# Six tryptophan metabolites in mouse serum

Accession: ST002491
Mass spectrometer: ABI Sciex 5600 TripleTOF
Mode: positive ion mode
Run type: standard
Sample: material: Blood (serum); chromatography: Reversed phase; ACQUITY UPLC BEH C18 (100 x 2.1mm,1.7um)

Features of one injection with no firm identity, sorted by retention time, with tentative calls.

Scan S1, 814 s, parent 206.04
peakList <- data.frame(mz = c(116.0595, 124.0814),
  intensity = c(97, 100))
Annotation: Likely inorganic or metal-containing ion. A better scan would help confirm this. Confidence 0.78.

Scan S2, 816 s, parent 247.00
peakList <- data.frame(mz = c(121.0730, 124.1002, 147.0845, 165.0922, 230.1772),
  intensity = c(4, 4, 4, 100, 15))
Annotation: Likely inorganic or metal-containing ion. A better scan would help confirm this. Confidence 0.78.

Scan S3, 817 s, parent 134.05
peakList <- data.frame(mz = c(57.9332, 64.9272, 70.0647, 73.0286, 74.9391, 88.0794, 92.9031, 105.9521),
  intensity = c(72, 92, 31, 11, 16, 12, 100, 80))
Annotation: Likely inorganic or metal-containing ion. Confidence 0.80.

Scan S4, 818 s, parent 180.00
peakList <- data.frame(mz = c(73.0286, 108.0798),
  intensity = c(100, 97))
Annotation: Likely inorganic or metal-containing ion. A better scan would help confirm this. Confidence 0.78.

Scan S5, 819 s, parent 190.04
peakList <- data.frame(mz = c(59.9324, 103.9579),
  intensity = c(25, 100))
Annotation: Likely inorganic or metal-containing ion. A better scan would help confirm this. Confidence 0.78.

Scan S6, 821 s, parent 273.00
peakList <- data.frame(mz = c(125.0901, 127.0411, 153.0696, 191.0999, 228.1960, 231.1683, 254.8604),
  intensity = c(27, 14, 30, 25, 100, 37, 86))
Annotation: Likely inorganic or metal-containing ion. A better scan would help confirm this. Confidence 0.78.

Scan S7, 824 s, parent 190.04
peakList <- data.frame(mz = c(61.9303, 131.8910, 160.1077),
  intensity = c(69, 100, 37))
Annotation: Likely inorganic or metal-containing ion. A better scan would help confirm this. Confidence 0.78.

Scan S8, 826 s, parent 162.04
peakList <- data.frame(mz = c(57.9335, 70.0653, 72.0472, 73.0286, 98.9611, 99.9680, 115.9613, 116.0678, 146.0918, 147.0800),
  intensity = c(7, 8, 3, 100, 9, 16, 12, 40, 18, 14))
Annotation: No confident formula. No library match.

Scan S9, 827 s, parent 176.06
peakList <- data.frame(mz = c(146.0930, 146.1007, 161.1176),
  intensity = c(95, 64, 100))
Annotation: Likely inorganic or metal-containing ion. A better scan would help confirm this. Confidence 0.78.

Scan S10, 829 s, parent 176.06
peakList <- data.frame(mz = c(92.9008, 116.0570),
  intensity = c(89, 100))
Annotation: Likely inorganic or metal-containing ion. A better scan would help confirm this. Confidence 0.78.

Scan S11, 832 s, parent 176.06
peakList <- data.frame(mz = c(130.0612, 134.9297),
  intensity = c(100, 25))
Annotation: Likely inorganic or metal-containing ion. A better scan would help confirm this. Confidence 0.78.

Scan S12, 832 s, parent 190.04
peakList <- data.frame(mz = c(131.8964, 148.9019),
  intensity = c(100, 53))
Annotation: Likely inorganic or metal-containing ion. A better scan would help confirm this. Confidence 0.78.

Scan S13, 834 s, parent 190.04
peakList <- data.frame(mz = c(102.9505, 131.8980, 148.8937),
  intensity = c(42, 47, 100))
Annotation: Likely inorganic or metal-containing ion. A better scan would help confirm this. Confidence 0.78.

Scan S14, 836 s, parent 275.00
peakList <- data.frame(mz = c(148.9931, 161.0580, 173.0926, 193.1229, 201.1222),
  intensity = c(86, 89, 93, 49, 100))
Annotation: Likely inorganic or metal-containing ion. A better scan would help confirm this. Confidence 0.78.

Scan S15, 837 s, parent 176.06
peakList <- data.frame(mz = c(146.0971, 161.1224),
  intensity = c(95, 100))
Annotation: Likely inorganic or metal-containing ion. A better scan would help confirm this. Confidence 0.78.

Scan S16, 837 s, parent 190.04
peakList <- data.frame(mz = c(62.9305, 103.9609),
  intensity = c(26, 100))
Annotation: Likely inorganic or metal-containing ion. A better scan would help confirm this. Confidence 0.78.

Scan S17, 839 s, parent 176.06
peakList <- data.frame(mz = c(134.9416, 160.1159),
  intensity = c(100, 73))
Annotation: Likely inorganic or metal-containing ion. A better scan would help confirm this. Confidence 0.78.

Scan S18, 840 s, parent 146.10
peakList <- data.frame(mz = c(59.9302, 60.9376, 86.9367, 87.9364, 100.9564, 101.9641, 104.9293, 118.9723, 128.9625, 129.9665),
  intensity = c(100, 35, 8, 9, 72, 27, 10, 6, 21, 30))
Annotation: Likely inorganic or metal-containing ion. Confidence 0.80.

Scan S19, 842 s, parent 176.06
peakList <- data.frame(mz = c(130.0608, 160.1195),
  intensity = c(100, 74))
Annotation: Likely inorganic or metal-containing ion. A better scan would help confirm this. Confidence 0.78.

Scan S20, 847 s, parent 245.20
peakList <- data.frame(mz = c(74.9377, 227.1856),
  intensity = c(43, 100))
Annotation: Likely inorganic or metal-containing ion. A better scan would help confirm this. Confidence 0.78.

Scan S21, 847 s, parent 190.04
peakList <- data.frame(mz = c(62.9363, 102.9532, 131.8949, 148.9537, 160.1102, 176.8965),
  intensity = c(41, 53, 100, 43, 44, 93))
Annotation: Likely inorganic or metal-containing ion. A better scan would help confirm this. Confidence 0.78.

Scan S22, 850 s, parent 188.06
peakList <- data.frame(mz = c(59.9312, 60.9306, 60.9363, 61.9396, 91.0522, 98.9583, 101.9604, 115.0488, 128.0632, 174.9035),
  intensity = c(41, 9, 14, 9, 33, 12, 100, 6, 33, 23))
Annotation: Likely inorganic or metal-containing ion. A better scan would help confirm this. Confidence 0.78.

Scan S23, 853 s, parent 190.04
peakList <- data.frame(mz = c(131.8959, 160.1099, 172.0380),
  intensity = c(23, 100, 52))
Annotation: Likely inorganic or metal-containing ion. A better scan would help confirm this. Confidence 0.78.

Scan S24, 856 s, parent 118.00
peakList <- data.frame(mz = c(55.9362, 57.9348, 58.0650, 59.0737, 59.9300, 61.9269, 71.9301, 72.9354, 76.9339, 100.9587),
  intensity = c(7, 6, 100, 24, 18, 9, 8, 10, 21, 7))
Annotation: Likely inorganic or metal-containing ion. A better scan would help confirm this. Confidence 0.78.

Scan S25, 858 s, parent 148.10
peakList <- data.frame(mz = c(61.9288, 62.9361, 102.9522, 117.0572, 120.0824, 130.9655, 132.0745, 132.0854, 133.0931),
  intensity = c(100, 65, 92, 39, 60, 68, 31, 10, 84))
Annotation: Likely inorganic or metal-containing ion. A better scan would help confirm this. Confidence 0.78.

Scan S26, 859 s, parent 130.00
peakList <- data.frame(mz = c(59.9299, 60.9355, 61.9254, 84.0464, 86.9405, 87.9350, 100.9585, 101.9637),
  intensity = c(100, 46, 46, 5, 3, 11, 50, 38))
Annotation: Likely inorganic or metal-containing ion. Confidence 0.80.

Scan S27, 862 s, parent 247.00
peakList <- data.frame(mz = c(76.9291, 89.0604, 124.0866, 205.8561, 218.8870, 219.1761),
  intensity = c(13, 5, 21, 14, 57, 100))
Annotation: Likely inorganic or metal-containing ion. A better scan would help confirm this. Confidence 0.78.

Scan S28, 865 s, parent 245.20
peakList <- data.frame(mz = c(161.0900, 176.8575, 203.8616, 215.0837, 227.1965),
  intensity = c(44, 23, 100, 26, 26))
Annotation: Likely inorganic or metal-containing ion. A better scan would help confirm this. Confidence 0.78.

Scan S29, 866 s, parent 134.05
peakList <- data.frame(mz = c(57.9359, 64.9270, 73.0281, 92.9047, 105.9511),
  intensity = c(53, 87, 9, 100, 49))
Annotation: Likely inorganic or metal-containing ion. Confidence 0.80.

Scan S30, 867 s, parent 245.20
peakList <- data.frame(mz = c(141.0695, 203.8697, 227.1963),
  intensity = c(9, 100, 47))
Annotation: Likely inorganic or metal-containing ion. A better scan would help confirm this. Confidence 0.78.
